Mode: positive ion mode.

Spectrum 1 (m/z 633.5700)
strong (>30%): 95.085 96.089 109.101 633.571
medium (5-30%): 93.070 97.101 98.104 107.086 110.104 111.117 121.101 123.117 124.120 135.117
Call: Low-mass fragments fit 135.117 C10H15+, 123.117 C9H15+, 121.101 C9H13+, 111.117 C8H15+, 109.101 C8H13+, 107.086 C8H11+, 97.101 C7H13+, 95.085 C7H11+, 93.070 C7H9+. RT 3262 s.

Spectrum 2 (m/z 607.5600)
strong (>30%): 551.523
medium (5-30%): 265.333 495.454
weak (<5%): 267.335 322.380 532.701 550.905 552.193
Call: Tentative composition C39H73O4+. The selected precursor is its M+2 isotope peak. RT 3290 s.

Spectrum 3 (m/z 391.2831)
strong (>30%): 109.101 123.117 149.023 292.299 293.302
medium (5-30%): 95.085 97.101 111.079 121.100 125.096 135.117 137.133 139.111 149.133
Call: Tentative composition C24H39O4+. The call may need more than this one scan. Estimated probability 0.70. RT 3295 s.
Fragment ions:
- 149.133 C11H17+
- 149.023 C8H5O3+
- 139.111 C9H15O+
- 137.133 C10H17+
- 135.117 C10H15+
- 125.096 C8H13O+
- 123.117 C9H15+
- 121.100 C9H13+
- 109.101 C8H13+
- 97.101 C7H13+
- 95.085 C7H11+

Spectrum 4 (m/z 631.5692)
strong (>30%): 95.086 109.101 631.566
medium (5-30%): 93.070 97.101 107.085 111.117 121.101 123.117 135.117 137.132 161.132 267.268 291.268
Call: Tentative composition C41H75O4+. RT 3296 s.
Fragment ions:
- 631.566 C41H75O4+ precursor
- 291.268 C20H35O+
- 267.268 C18H35O+
- 161.132 C12H17+
- 137.132 C10H17+
- 135.117 C10H15+
- 123.117 C9H15+
- 121.101 C9H13+
- 111.117 C8H15+
- 109.101 C8H13+
- 107.085 C8H11+
- 97.101 C7H13+
- 95.086 C7H11+
- 93.070 C7H9+

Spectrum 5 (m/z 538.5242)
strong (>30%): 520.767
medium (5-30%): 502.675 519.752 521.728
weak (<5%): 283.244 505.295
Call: Reads as inorganic or metal-containing ion. Estimated probability 0.65. RT 3298 s.

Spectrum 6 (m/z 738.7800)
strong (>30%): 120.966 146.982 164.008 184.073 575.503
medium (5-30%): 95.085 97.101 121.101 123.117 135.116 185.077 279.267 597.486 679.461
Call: Low-mass fragments fit 135.116 C10H15+, 123.117 C9H15+, 121.101 C9H13+, 97.101 C7H13+, 95.085 C7H11+. RT 3302 s.

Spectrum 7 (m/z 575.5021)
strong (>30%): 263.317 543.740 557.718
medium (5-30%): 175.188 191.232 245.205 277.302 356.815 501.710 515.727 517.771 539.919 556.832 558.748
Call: Reads as inorganic or metal-containing ion. Estimated probability 0.65. RT 3305 s.

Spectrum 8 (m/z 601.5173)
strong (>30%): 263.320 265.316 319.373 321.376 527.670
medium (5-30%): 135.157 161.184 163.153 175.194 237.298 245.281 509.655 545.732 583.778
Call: The ion is C39H69O4+. A better scan would help confirm this. Some main peaks are unassigned, so the spectrum may be mixed. RT 3308 s.

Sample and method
Organism: Homo sapiens
Acquired on: LTQ Orbitrap Velos
Treatment: icMERS-CoV infection
Method: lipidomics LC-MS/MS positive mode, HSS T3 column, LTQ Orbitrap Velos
Time: 48 h
Material: primary human airway epithelial cells
Title: Primary human airway epithelial cells lipidome response to an icMERS coronavirus MHAE003
Accession: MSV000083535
